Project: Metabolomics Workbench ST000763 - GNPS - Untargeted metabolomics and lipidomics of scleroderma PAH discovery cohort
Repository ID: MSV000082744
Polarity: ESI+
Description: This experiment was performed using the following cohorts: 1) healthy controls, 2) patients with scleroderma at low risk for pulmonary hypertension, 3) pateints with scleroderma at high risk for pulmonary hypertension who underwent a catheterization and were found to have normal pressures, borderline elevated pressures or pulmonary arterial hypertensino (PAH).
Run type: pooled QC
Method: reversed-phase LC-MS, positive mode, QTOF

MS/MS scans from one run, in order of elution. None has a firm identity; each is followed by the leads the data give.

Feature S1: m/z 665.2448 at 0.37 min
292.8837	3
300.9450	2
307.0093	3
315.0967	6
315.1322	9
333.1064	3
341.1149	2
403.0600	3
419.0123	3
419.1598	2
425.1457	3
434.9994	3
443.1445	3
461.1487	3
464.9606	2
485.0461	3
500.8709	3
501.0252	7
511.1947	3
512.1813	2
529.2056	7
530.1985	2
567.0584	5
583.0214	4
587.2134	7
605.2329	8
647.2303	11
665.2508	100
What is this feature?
No confident match or formula.

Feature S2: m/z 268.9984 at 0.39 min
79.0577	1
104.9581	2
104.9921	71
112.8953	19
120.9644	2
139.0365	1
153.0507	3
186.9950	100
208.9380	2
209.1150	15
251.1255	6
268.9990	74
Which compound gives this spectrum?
Probably not a sample metabolite as such: salt cluster ion, C6H9O6Na4+.

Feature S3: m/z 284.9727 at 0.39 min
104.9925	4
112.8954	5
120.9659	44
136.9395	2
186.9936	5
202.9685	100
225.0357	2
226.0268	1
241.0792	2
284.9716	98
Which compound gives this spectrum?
Likely inorganic or metal-containing ion.

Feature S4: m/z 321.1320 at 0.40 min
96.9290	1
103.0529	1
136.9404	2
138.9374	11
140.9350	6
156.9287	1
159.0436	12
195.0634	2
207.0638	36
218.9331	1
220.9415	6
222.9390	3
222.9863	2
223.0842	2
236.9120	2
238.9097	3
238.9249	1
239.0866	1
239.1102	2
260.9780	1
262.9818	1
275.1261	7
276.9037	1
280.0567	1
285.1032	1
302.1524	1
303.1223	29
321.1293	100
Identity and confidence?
Mass differences fit H2O to 303.1223, CH2O2 to 275.1261. Ranked ion formulas (unconfirmed): C16H18N4NaO2+ 0.09.

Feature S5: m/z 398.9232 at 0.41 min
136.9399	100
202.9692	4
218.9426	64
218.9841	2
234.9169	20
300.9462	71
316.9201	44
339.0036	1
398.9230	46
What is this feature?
Likely inorganic or metal-containing ion.

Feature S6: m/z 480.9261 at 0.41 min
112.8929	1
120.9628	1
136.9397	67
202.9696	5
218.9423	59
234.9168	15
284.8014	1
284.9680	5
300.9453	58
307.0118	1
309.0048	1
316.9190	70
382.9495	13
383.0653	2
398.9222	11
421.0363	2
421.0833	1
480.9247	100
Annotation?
Likely inorganic or metal-containing ion.

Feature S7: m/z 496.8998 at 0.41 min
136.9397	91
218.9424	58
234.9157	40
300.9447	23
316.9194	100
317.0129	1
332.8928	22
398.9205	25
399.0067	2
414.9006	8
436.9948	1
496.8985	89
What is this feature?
Likely inorganic or metal-containing ion.

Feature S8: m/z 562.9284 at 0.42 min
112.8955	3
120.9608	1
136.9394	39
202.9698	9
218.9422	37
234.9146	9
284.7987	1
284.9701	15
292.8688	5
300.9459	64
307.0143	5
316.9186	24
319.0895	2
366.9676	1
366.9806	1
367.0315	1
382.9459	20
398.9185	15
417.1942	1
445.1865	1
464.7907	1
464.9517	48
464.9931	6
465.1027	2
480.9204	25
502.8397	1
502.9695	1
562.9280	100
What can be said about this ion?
Likely inorganic or metal-containing ion.

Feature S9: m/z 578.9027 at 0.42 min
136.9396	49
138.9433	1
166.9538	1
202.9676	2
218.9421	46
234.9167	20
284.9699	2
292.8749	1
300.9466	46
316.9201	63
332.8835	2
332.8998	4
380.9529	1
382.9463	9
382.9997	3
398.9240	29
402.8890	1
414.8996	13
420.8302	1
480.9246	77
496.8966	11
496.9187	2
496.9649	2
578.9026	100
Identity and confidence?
Likely inorganic or metal-containing ion.

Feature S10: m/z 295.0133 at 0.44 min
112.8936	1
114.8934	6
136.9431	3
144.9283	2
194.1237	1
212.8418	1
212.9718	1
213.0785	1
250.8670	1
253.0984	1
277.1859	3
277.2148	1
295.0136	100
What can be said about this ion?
Likely inorganic or metal-containing ion.

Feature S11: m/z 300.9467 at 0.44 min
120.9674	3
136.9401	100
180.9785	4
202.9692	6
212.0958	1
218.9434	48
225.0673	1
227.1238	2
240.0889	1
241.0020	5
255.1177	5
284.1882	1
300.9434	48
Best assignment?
Likely inorganic or metal-containing ion.

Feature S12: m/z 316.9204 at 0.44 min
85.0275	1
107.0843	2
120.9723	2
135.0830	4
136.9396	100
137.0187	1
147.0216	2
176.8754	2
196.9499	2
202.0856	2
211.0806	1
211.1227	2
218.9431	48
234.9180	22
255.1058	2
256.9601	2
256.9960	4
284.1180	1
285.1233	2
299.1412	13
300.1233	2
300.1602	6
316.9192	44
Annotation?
Probably not a sample metabolite as such: salt cluster ion, C4H9O8PNaK2+.

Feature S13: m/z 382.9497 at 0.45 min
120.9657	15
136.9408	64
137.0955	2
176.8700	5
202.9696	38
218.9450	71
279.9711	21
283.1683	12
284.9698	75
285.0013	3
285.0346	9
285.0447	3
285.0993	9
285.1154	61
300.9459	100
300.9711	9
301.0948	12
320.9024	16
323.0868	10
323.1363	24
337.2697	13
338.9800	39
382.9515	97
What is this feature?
Likely inorganic or metal-containing ion.

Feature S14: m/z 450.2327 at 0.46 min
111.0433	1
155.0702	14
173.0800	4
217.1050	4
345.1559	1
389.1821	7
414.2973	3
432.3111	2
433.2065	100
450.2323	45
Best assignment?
[M+NH4]+ of C20H32O10, probably 1,4,7,14,17,20-hexaoxacyclohexacosane-8,13,21,26-tetrone, O=C1CCCCC(=O)OCCOCCOC(=O)CCCCC(=O)OCCOCCO1. Likely class: Carboxylic acids and derivatives.
Peak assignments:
155.0702: C8H11O3+
173.0800: C8H13O4+
389.1821: C18H29O9+ loss of C2H7NO
433.2065: C20H33O10+ loss of NH3
450.2323: C20H36NO10+ precursor
Structure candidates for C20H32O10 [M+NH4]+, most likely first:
1,4,7,14,17,20-hexaoxacyclohexacosane-8,13,21,26-tetrone, O=C1CCCCC(=O)OCCOCCOC(=O)CCCCC(=O)OCCOCCO1 (0.74)
not listed (0.26)

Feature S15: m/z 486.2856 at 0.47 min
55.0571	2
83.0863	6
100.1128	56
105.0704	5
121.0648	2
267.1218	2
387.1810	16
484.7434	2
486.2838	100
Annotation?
Ranked ion formulas (unconfirmed): C28H40NO6+ 0.81. Assuming C28H40NO6+: main product ions: 387.1810 C22H27O6+, 105.0704 C8H9+, 100.1128 C6H14N+, 83.0863 C6H11+.
